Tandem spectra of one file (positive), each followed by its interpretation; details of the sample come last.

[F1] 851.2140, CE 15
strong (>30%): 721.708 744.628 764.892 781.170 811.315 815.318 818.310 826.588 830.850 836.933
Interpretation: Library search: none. Formula: undetermined. The spectrum may be mixed. RT 9.8 min.

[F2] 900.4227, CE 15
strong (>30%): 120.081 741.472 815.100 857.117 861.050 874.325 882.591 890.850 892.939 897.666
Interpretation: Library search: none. Formula: undetermined. The spectrum may be mixed. RT 9.8 min.

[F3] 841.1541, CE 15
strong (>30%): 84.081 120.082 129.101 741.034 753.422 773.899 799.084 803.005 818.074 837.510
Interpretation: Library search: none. Formula: undetermined. The spectrum may be mixed. RT 9.8 min.

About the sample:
Instrument: Waters SYNAPT G2-S
